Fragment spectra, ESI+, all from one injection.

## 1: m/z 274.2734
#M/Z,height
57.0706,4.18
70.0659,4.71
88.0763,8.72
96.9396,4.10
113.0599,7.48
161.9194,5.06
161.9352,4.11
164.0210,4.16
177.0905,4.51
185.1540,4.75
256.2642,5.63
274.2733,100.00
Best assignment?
C16H36NO2+; most likely C16H35NO2 as [M+H]+. No structure assigned. Observed at 6.5 min. Collision energy 40.

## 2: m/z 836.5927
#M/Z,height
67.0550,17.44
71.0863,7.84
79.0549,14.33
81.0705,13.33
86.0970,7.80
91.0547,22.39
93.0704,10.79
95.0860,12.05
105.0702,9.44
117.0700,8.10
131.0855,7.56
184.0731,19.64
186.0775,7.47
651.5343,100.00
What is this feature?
Best ion formula, uncertain: C40H86NO16+. This spectrum alone may not be enough to confirm it. The spectrum may be mixed. Observed at 6.5 min. Collision energy 40.
Fragment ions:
- m/z 67.0550 C5H7+
- m/z 71.0863 C5H11+
- m/z 79.0549 C6H7+
- m/z 81.0705 C6H9+
- m/z 91.0547 C7H7+
- m/z 93.0704 C7H9+
- m/z 95.0860 C7H11+
- m/z 105.0702 C8H9+
- m/z 117.0700 C9H9+
- m/z 131.0855 C10H11+
- m/z 184.0731 C9H12O4+•
- m/z 186.0775 C8H12NO4+

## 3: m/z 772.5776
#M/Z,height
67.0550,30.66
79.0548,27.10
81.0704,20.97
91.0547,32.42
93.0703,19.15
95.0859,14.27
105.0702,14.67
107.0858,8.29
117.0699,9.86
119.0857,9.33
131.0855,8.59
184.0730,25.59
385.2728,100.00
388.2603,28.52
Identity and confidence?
Low-mass fragments fit 131.0855 C10H11+, 119.0857 C9H11+, 117.0699 C9H9+, 107.0858 C8H11+, 105.0702 C8H9+, 95.0859 C7H11+, 93.0703 C7H9+, 91.0547 C7H7+, 81.0704 C6H9+, 79.0548 C6H7+, 67.0550 C5H7+. No formula scored well. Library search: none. The spectrum may be mixed. Observed at 6.5 min. Collision energy 40.

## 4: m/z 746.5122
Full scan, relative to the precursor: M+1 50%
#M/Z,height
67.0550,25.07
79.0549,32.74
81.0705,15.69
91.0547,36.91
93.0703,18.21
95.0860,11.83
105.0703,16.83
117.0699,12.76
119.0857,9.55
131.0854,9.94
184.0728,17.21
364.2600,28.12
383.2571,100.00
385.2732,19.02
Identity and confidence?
Best ion formula, uncertain: C43H73NO7P+. Observed at 6.5 min. Collision energy 40.
Fragment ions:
- m/z 67.0550 C5H7+
- m/z 79.0549 C6H7+
- m/z 81.0705 C6H9+
- m/z 91.0547 C7H7+
- m/z 93.0703 C7H9+
- m/z 95.0860 C7H11+
- m/z 105.0703 C8H9+
- m/z 117.0699 C9H9+
- m/z 119.0857 C9H11+
- m/z 131.0854 C10H11+
- m/z 184.0728 C5H15NO4P+
- m/z 364.2600 C22H36O4+•

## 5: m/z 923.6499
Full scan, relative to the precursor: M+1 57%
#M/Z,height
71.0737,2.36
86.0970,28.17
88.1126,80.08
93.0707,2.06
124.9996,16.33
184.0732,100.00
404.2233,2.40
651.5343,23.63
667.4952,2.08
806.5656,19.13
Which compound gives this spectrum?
Low-mass fragments fit 88.1126 C5H14N+, 86.0970 C5H12N+. No formula scored well. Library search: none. Observed at 6.6 min. Collision energy 40.

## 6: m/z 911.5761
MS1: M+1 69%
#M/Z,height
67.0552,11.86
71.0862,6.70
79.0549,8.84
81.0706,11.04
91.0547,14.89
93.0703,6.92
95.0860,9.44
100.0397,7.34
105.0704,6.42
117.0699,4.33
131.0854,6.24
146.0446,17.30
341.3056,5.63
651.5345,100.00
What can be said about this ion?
Low-mass fragments fit 131.0854 C10H11+, 105.0704 C8H9+, 100.0397 C4H6NO2+, 95.0860 C7H11+, 93.0703 C7H9+, 91.0547 C7H7+, 81.0706 C6H9+, 79.0549 C6H7+, 71.0862 C5H11+, 67.0552 C5H7+. No formula scored well. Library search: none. Observed at 6.6 min. Collision energy 40.

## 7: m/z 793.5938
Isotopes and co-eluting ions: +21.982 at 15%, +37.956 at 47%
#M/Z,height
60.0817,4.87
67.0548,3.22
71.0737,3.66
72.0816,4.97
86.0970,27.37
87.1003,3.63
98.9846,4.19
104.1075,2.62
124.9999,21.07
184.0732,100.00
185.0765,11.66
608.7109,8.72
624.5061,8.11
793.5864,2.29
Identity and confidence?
Likely the lipid PC O-38:6 (C46H82NO7P, [M+H]+). What was isolated is the M+1 isotope of that ion. Observed at 6.6 min. Collision energy 40.

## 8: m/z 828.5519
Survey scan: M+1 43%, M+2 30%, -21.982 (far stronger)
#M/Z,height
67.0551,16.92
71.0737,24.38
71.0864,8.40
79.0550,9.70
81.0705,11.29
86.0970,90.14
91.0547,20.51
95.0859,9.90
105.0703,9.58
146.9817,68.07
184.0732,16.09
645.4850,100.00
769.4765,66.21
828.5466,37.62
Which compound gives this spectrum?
C46H80NNaO8P+; most likely C46H80NO8P as [M+Na]+. No structure assigned. Observed at 6.6 min. Collision energy 40.
Fragment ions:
- m/z 67.0551 C5H7+
- m/z 71.0864 C5H11+
- m/z 79.0550 C6H7+
- m/z 81.0705 C6H9+
- m/z 86.0970 C5H12N+
- m/z 91.0547 C7H7+
- m/z 95.0859 C7H11+
- m/z 105.0703 C8H9+
- m/z 146.9817 C2H5NaO4P+
- m/z 769.4765 C43H71NaO8P+
- m/z 828.5466 precursor

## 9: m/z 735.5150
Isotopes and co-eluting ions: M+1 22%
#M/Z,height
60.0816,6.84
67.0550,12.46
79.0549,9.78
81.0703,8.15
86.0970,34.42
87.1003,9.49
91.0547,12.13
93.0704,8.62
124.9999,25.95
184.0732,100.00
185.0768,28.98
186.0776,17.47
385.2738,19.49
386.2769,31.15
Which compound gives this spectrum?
Low-mass fragments fit 93.0704 C7H9+, 91.0547 C7H7+, 86.0970 C5H12N+, 81.0703 C6H9+, 79.0549 C6H7+, 67.0550 C5H7+, 60.0816 C3H10N+. No formula scored well. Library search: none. Observed at 6.6 min. Collision energy 40.

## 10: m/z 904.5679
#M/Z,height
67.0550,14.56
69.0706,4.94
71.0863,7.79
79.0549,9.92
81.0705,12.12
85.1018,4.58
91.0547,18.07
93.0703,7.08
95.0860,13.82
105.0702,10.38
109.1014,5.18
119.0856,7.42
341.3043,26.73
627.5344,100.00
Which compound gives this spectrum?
Low-mass fragments fit 119.0856 C9H11+, 109.1014 C8H13+, 105.0702 C8H9+, 95.0860 C7H11+, 93.0703 C7H9+, 91.0547 C7H7+, 81.0705 C6H9+, 79.0549 C6H7+, 71.0863 C5H11+, 67.0550 C5H7+. No formula scored well. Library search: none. The spectrum may be mixed. Observed at 6.7 min. Collision energy 40.

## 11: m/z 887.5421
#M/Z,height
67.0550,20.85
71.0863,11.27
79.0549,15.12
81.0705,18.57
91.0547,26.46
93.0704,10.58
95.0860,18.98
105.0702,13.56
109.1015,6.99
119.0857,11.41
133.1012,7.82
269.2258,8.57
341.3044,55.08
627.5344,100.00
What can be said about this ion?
Low-mass fragments fit 133.1012 C10H13+, 119.0857 C9H11+, 109.1015 C8H13+, 105.0702 C8H9+, 95.0860 C7H11+, 93.0704 C7H9+, 91.0547 C7H7+, 81.0705 C6H9+, 79.0549 C6H7+, 71.0863 C5H11+, 67.0550 C5H7+. No formula scored well. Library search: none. The spectrum may be mixed. Observed at 6.7 min. Collision energy 40.

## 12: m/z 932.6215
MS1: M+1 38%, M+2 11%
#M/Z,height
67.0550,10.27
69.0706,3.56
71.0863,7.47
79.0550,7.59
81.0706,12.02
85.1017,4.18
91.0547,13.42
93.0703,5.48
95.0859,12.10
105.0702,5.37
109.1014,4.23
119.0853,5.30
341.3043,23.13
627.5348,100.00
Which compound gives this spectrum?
Best ion formula, uncertain: C49H91NO13P+. This spectrum alone may not be enough to confirm it. Observed at 6.7 min. Collision energy 40.
Fragment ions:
- m/z 67.0550 C5H7+
- m/z 71.0863 C5H11+
- m/z 79.0550 C6H7+
- m/z 81.0706 C6H9+
- m/z 85.1017 C6H13+
- m/z 91.0547 C7H7+
- m/z 93.0703 C7H9+
- m/z 95.0859 C7H11+
- m/z 105.0702 C8H9+
- m/z 109.1014 C8H13+
- m/z 119.0853 C9H11+
- m/z 341.3043 C21H41O3+
- m/z 627.5348 C41H71O4+

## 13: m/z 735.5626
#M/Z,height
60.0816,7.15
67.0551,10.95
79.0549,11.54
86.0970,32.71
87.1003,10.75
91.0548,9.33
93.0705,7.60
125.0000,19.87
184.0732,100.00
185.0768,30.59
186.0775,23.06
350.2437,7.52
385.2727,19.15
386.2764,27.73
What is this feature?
Low-mass fragments fit 93.0705 C7H9+, 91.0548 C7H7+, 86.0970 C5H12N+, 79.0549 C6H7+, 67.0551 C5H7+, 60.0816 C3H10N+. Formula candidates: C39H80N2O8P+, score 0.14. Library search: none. The spectrum may be mixed. Observed at 6.7 min. Collision energy 40.

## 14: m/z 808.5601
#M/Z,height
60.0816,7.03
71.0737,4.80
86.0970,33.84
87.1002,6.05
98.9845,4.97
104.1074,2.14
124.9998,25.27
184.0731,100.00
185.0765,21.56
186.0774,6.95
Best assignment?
Low-mass fragments fit 86.0970 C5H12N+, 60.0816 C3H10N+. No formula scored well. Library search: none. The spectrum may be mixed. Observed at 6.7 min. Collision energy 40.

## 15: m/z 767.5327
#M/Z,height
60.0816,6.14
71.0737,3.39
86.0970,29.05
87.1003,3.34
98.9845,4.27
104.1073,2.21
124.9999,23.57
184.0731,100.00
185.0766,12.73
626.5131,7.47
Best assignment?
Low-mass fragments fit 86.0970 C5H12N+, 60.0816 C3H10N+. No formula scored well. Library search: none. The spectrum may be mixed. Observed at 6.7 min. Collision energy 40.

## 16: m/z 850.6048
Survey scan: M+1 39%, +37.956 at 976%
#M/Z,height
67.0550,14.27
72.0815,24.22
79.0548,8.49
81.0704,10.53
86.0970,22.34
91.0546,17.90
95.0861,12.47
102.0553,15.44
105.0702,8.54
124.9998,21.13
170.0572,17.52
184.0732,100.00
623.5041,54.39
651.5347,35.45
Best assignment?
Low-mass fragments fit 105.0702 C8H9+, 102.0553 C4H8NO2+, 95.0861 C7H11+, 91.0546 C7H7+, 86.0970 C5H12N+, 81.0704 C6H9+, 79.0548 C6H7+, 72.0815 C4H10N+, 67.0550 C5H7+. No formula scored well. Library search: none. Observed at 6.7 min. Collision energy 40.

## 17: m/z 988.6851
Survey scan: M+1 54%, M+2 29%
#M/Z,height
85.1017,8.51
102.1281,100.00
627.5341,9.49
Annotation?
Low-mass fragments fit 102.1281 C6H16N+, 85.1017 C6H13+. No formula scored well. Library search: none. Observed at 6.7 min. Collision energy 40.

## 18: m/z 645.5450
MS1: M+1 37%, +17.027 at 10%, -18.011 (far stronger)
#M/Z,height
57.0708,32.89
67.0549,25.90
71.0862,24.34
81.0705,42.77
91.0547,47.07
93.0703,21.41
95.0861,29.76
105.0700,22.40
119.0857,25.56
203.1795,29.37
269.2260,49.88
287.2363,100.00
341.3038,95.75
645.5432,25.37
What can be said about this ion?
Best ion formula, uncertain: C41H73O5+. Observed at 6.7 min. Collision energy 40.
Fragment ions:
- m/z 57.0708 C4H9+
- m/z 67.0549 C5H7+
- m/z 71.0862 C5H11+
- m/z 81.0705 C6H9+
- m/z 91.0547 C7H7+
- m/z 93.0703 C7H9+
- m/z 95.0861 C7H11+
- m/z 105.0700 C8H9+
- m/z 119.0857 C9H11+
- m/z 203.1795 C15H23+
- m/z 269.2260 C20H29+
- m/z 287.2363 C20H31O+
- m/z 645.5432 precursor

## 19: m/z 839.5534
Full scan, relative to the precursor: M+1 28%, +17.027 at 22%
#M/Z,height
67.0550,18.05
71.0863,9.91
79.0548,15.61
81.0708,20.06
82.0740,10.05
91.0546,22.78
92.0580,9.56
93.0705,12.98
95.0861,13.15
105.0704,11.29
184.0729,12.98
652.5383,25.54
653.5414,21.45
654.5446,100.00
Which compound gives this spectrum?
Composition C48H81NaO8P+; not identified further. Another ion of the same compound would help confirm this. Observed at 6.7 min. Collision energy 40.
Fragment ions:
- m/z 67.0550 C5H7+
- m/z 71.0863 C5H11+
- m/z 79.0548 C6H7+
- m/z 81.0708 C6H9+
- m/z 91.0546 C7H7+
- m/z 93.0705 C7H9+
- m/z 95.0861 C7H11+
- m/z 105.0704 C8H9+
- m/z 184.0729 C9H12O4+•

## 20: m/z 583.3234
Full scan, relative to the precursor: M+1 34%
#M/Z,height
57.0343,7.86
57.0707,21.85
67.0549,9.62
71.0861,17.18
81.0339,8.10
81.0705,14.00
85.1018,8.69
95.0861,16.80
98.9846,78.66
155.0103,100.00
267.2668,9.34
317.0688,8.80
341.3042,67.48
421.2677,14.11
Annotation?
Likely the lipid LPI 18:0 (C27H53O12P, [M+H-H2O]+). Observed at 6.8 min. Collision energy 40.
Fragment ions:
- m/z 57.0343 C3H5O+
- m/z 57.0707 C4H9+
- m/z 67.0549 C5H7+
- m/z 71.0861 C5H11+
- m/z 81.0339 C5H5O+
- m/z 81.0705 C6H9+
- m/z 85.1018 C6H13+
- m/z 95.0861 C7H11+
- m/z 98.9846 H4O4P+
- m/z 155.0103 C3H8O5P+
- m/z 341.3042 C21H41O3+

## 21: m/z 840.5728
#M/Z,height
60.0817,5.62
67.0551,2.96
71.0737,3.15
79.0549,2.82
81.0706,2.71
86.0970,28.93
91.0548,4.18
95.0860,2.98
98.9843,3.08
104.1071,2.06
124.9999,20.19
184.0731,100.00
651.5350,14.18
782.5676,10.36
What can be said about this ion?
Best ion formula, uncertain: C46H83NO10P+. Another ion of the same compound would help confirm this. The spectrum may be mixed. Observed at 6.8 min. Collision energy 40.
Fragment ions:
- m/z 60.0817 C3H10N+
- m/z 86.0970 C5H12N+
- m/z 91.0548 C7H7+
- m/z 124.9999 C2H6O4P+
- m/z 184.0731 C5H15NO4P+
- m/z 782.5676 C44H81NO8P+

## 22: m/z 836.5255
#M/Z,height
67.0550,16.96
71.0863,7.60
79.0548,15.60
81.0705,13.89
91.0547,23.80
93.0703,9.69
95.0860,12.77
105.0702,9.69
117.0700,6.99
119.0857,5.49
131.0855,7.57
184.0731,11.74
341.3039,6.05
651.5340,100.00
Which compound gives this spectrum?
Low-mass fragments fit 131.0855 C10H11+, 119.0857 C9H11+, 117.0700 C9H9+, 105.0702 C8H9+, 95.0860 C7H11+, 93.0703 C7H9+, 91.0547 C7H7+, 81.0705 C6H9+, 79.0548 C6H7+, 71.0863 C5H11+, 67.0550 C5H7+. No formula scored well. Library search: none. The spectrum may be mixed. Observed at 6.8 min. Collision energy 40.

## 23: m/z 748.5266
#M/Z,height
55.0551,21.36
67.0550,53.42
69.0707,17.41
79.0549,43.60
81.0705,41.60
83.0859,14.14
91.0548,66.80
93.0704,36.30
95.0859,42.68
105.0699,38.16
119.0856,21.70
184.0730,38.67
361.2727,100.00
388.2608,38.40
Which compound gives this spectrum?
Composition C43H75NO7P+; not identified further. Observed at 6.8 min. Collision energy 40.
Fragment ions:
- m/z 55.0551 C4H7+
- m/z 67.0550 C5H7+
- m/z 69.0707 C5H9+
- m/z 79.0549 C6H7+
- m/z 81.0705 C6H9+
- m/z 83.0859 C6H11+
- m/z 91.0548 C7H7+
- m/z 93.0704 C7H9+
- m/z 95.0859 C7H11+
- m/z 105.0699 C8H9+
- m/z 119.0856 C9H11+
- m/z 184.0730 C5H15NO4P+
- m/z 388.2608 C20H39NO4P+

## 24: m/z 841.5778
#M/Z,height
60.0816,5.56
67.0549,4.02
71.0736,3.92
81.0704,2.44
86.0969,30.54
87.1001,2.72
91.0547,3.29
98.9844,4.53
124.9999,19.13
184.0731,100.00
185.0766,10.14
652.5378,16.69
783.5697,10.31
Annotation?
Low-mass fragments fit 86.0969 C5H12N+, 60.0816 C3H10N+. No formula scored well. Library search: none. The spectrum may be mixed. Observed at 6.8 min. Collision energy 40.

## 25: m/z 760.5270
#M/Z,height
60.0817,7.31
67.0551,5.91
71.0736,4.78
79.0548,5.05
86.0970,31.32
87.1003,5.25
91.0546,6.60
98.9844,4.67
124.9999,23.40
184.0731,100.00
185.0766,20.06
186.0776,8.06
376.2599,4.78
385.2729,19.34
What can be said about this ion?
Low-mass fragments fit 91.0546 C7H7+, 86.0970 C5H12N+, 79.0548 C6H7+, 67.0551 C5H7+, 60.0817 C3H10N+. No formula scored well. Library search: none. The spectrum may be mixed. Observed at 6.8 min. Collision energy 40.

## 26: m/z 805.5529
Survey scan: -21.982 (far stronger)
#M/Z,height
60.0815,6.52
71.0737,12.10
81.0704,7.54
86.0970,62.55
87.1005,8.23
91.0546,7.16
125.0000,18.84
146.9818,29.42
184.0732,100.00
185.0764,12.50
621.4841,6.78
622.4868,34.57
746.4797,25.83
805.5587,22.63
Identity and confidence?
Likely the lipid PC 38:7 (C46H78NO8P, [M+H]+). What was isolated is the M+1 isotope of that ion. Observed at 6.8 min. Collision energy 40.

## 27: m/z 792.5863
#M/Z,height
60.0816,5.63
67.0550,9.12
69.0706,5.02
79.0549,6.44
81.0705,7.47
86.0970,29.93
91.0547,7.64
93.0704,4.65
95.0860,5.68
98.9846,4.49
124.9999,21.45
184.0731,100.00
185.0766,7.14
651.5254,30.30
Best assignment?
Likely the lipid PC O-38:6 (C46H82NO7P, [M+H]+). The spectrum may be mixed. Observed at 6.8 min. Collision energy 40.
Fragment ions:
- m/z 60.0816 C3H10N+
- m/z 67.0550 C5H7+
- m/z 69.0706 C5H9+
- m/z 79.0549 C6H7+
- m/z 81.0705 C6H9+
- m/z 86.0970 C5H12N+
- m/z 91.0547 C7H7+
- m/z 93.0704 C7H9+
- m/z 95.0860 C7H11+
- m/z 98.9846 H4O4P+
- m/z 124.9999 C2H6O4P+
- m/z 184.0731 C5H15NO4P+

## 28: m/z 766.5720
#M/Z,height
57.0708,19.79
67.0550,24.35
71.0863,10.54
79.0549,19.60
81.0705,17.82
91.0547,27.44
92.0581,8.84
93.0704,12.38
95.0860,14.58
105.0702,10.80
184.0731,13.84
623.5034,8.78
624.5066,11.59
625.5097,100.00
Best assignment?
Best ion formula, uncertain: C44H81NO7P+. The spectrum may be mixed. Observed at 6.9 min. Collision energy 40.
Fragment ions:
- m/z 57.0708 C4H9+
- m/z 67.0550 C5H7+
- m/z 71.0863 C5H11+
- m/z 79.0549 C6H7+
- m/z 81.0705 C6H9+
- m/z 91.0547 C7H7+
- m/z 93.0704 C7H9+
- m/z 95.0860 C7H11+
- m/z 105.0702 C8H9+
- m/z 184.0731 C5H15NO4P+

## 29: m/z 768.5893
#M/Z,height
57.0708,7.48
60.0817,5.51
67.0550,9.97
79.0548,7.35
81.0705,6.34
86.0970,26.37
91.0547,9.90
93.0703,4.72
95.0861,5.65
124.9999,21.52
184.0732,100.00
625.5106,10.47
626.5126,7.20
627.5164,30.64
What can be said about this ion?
Best ion formula, uncertain: C44H83NO7P+. The spectrum may be mixed. Observed at 6.9 min. Collision energy 40.
Fragment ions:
- m/z 57.0708 C4H9+
- m/z 60.0817 C3H10N+
- m/z 67.0550 C5H7+
- m/z 79.0548 C6H7+
- m/z 81.0705 C6H9+
- m/z 86.0970 C5H12N+
- m/z 91.0547 C7H7+
- m/z 93.0703 C7H9+
- m/z 95.0861 C7H11+
- m/z 124.9999 C2H6O4P+
- m/z 184.0732 C5H15NO4P+
- m/z 626.5126 C33H73NO7P+
- m/z 627.5164 C37H72O5P+

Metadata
Source: Mus musculus
Instrument: Thermo Q Exactive Plus Orbitrap
Genotype: Fgf21 floxed control (wild type)
Treatment: sham surgery (control)
Method: positive ion mode, reversed phase C18
Time: 3 days post-surgery
Material: heart
Run details: timepoint: 3 Days
Project: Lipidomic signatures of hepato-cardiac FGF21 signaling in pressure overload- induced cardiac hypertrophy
